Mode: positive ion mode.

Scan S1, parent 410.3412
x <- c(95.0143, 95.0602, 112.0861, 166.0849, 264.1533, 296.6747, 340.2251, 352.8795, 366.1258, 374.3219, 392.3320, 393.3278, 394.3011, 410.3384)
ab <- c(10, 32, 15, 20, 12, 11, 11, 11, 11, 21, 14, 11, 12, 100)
Mass differences fit H2O to 392.3320. Low-mass fragments fit 95.0602 C5H7N2+. Eluted at 239 s.

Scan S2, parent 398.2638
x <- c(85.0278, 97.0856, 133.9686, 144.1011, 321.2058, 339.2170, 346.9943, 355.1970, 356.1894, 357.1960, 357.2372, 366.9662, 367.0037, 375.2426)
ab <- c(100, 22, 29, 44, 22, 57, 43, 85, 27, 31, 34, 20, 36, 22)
Low-mass fragments fit 85.0278 C4H5O2+. Eluted at 385 s.

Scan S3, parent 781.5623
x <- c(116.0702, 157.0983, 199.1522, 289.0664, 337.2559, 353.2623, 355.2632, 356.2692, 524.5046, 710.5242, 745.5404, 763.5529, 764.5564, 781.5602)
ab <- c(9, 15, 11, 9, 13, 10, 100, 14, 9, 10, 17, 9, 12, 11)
Ion formula probably C48H77O8+. Confidence 0.88. Eluted at 394 s.
Annotated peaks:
- m/z 337.2559 C17H37O6+
- m/z 355.2632 C24H35O2+
- m/z 745.5404 C48H73O6+ (2 H2O lost)
- m/z 763.5529 C48H75O7+ (H2O lost)
- m/z 781.5602 C48H77O8+ (precursor)
Ranked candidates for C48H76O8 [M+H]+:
- CC1CCC(=O)OC2CC3CC(O)CCC3(C)C3CC(O)C4(C)C(CCC4C23)C(C)CCC(=O)OC2CC3CC(O)CCC3(C)C3CC(O)C4(C)C1CCC4C23 (19%)
- not listed (81%)

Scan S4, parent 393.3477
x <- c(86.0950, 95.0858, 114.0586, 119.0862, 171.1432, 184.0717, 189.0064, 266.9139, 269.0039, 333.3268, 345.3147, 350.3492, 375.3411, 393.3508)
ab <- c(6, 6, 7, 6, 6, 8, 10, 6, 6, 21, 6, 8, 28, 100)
Mass differences fit C2H4O2 to 333.3268. Low-mass fragments fit 119.0862 C9H11+, 95.0858 C7H11+, 86.0950 C5H12N+. Eluted at 453 s.

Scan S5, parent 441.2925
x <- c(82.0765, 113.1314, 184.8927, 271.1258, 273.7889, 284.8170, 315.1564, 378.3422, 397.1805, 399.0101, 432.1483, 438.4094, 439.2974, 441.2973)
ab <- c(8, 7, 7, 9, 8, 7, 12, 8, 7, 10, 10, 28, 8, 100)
Low-mass fragments fit 113.1314 C8H17+. Eluted at 516 s.

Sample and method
Organism: Homo sapiens
Acquired on: impact
Time: day 12
Extract: ethanol-water (9:1)
Clinical group: healthy
Material: feces
Method: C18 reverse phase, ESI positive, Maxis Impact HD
Study: Malawi Legume Study
Tags: Stool, metabolomics
Accession: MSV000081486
